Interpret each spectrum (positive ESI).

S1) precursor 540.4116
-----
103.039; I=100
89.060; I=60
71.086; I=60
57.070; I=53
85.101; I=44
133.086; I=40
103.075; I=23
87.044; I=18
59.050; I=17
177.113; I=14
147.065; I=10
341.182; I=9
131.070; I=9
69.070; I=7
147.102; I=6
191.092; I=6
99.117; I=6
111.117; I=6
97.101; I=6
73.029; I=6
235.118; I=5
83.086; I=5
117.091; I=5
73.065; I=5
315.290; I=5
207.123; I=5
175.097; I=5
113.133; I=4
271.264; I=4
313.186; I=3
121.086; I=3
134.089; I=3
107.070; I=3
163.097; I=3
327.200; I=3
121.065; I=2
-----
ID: Tentatively CCCCCCCCCCCCCOCCOCCOCCOCCOCCOCCOCC(=O)O or a related isomer (C27H54O9, [M+NH4]+). Class: Carboxylic acids and derivatives. Retention time: 5.8 min.
Fragment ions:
57.070 = C4H9+
59.050 = C3H7O+
69.070 = C5H9+
71.086 = C5H11+
73.029 = C3H5O2+
73.065 = C4H9O+
83.086 = C6H11+
85.101 = C6H13+
87.044 = C4H7O2+
89.060 = C4H9O2+
97.101 = C7H13+
99.117 = C7H15+
103.039 = C4H7O3+
103.075 = C5H11O2+
111.117 = C8H15+
113.133 = C8H17+
117.091 = C6H13O2+
131.070 = C6H11O3+
133.086 = C6H13O3+
147.065 = C6H11O4+
147.102 = C7H15O3+
175.097 = C8H15O4+
177.113 = C8H17O4+
191.092 = C8H15O5+
207.123 = C9H19O5+
235.118 = C10H19O6+
315.290 = C19H39O3+
341.182 = C14H29O9+
Structure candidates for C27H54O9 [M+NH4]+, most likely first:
CCCCCCCCCCCCCOCCOCCOCCOCCOCCOCCOCC(=O)O 68%
none of these 32%

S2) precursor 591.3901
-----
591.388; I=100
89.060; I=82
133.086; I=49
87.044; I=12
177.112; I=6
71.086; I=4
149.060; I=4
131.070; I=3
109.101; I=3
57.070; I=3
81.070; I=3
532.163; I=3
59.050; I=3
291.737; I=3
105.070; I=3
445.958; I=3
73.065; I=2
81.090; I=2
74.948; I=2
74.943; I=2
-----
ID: Candidate ion formulas, none certain: C34H55O8+ (80% of fragment height). If right, neutral C34H54O8, [M+H]+. If C34H55O8+: assigned ions: 149.060 C9H9O2+, 87.044 C4H7O2+, 71.086 C5H11+. Retention time: 5.9 min.

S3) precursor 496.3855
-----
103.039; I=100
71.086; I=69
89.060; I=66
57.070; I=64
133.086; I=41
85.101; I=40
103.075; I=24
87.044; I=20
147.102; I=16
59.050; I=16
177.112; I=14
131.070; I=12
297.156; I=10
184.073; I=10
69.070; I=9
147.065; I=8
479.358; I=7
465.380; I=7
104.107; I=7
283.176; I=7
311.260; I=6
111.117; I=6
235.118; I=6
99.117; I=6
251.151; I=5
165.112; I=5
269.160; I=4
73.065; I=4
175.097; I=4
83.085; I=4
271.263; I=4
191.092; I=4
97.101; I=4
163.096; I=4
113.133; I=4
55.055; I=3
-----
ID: Tentatively CCCCCCCCCCCCCOCCOCCOCCOCCOCCOCC(=O)O or a related isomer (C25H50O8, [M+NH4]+). Class: Carboxylic acids and derivatives. Retention time: 5.9 min.
Fragment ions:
57.070 = C4H9+
59.050 = C3H7O+
69.070 = C5H9+
71.086 = C5H11+
73.065 = C4H9O+
83.085 = C6H11+
85.101 = C6H13+
87.044 = C4H7O2+
89.060 = C4H9O2+
99.117 = C7H15+
103.039 = C4H7O3+
103.075 = C5H11O2+
111.117 = C8H15+
131.070 = C6H11O3+
133.086 = C6H13O3+
147.065 = C6H11O4+
147.102 = C7H15O3+
165.112 = C7H17O4+
175.097 = C8H15O4+
177.112 = C8H17O4+
235.118 = C10H19O6+
269.160 = C11H25O7+
271.263 = C17H35O2+
283.176 = C12H27O7+
479.358 = C25H51O8+ loss of NH3
Structure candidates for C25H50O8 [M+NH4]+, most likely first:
CCCCCCCCCCCCCOCCOCCOCCOCCOCCOCC(=O)O 60%
none of these 40%

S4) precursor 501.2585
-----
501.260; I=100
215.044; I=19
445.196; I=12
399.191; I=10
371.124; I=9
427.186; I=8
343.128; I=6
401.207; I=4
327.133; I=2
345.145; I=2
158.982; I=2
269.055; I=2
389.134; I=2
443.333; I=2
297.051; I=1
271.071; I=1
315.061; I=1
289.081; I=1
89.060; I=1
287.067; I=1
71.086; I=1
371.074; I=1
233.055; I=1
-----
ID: Mass differences fit C4H8 to 445.196. Candidate ion formulas, none certain: C23H43NaO8P+ (91% of fragment height). Retention time: 5.9 min.

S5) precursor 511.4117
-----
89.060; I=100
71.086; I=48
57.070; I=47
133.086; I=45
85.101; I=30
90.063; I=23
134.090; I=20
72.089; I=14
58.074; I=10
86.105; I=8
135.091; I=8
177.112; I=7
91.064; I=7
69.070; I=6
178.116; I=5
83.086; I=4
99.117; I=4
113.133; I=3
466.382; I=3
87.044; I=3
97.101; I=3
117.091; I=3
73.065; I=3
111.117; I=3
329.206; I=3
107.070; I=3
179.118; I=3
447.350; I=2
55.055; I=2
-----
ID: Likely formula C27H56O8 ([M+H]+, ion C27H57O8+). What was isolated is the M+2 isotope of that ion. Retention time: 5.8 min.

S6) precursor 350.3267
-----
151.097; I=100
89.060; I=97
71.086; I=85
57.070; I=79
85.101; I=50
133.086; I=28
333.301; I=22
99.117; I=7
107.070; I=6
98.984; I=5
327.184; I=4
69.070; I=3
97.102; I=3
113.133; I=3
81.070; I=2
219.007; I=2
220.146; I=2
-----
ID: Tentatively 2-[2-(2-tridecoxyethoxy)ethoxy]ethanol, CCCCCCCCCCCCCOCCOCCOCCO or a related isomer (C19H40O4, [M+NH4]+). Class: Organooxygen compounds. Retention time: 5.9 min.
Fragment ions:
57.070 = C4H9+
71.086 = C5H11+
85.101 = C6H13+
99.117 = C7H15+
107.070 = C4H11O3+
151.097 = C6H15O4+
333.301 = C19H41O4+ loss of NH3
Structure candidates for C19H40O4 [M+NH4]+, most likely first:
2-[2-(2-tridecoxyethoxy)ethoxy]ethanol, CCCCCCCCCCCCCOCCOCCOCCO 58%
2-[2-[2-(11-methyldodecoxy)ethoxy]ethoxy]ethanol, CC(C)CCCCCCCCCCOCCOCCOCCO 7%
none of these 35%

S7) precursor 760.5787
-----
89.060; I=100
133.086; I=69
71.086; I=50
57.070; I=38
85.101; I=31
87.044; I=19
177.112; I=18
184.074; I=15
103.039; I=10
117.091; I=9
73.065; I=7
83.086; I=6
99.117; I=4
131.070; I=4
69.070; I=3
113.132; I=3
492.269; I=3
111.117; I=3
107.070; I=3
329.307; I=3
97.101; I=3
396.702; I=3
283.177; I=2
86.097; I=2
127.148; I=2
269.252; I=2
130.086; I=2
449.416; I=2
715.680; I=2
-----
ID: Tentatively CCCCCCCCCCCCCCOCCOCCOCCOCCOCCOCCOCCOCCOCCOCCOCCOCCO or a related isomer (C38H78O13, [M+NH4]+). Class: Organooxygen compounds. Retention time: 5.9 min.
Fragment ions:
57.070 = C4H9+
71.086 = C5H11+
73.065 = C4H9O+
83.086 = C6H11+
85.101 = C6H13+
87.044 = C4H7O2+
89.060 = C4H9O2+
103.039 = C4H7O3+
117.091 = C6H13O2+
133.086 = C6H13O3+
177.112 = C8H17O4+
184.074 = C9H12O4+•
Structure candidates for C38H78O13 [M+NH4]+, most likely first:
CCCCCCCCCCCCCCOCCOCCOCCOCCOCCOCCOCCOCCOCCOCCOCCOCCO 52%
none of these 48%

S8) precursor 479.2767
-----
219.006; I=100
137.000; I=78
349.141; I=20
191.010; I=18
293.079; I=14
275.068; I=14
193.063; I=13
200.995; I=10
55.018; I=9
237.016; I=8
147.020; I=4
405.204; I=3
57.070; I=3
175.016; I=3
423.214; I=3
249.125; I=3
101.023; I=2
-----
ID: Candidate ion formulas, none certain: C23H44O8P+ (94% of fragment height); C28H40NaO5+ (94% of fragment height). If right, neutral C23H43O8P, [M+H]+. If C23H44O8P+: main product ions: 349.141 C15H26O7P+, 293.079 C11H18O7P+, 237.016 C7H10O7P+, 219.006 C7H8O6P+, 200.995 C7H6O5P+, 193.063 C7H14O4P+, 191.010 C6H8O5P+, 137.000 C3H6O4P+, 55.018 C3H3O+. Retention time: 5.9 min.

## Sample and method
Sample origin: Homo sapiens
Mass spectrometer: Q Exactive
Extract: methanol-water (4:1)
Clinical group: Staphylococcus aureus device infection
Time: day 32
Method: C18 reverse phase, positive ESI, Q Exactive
Treatment: bacteriophage therapy with antibiotics
Material: saliva swab
Study: Bacteriophage
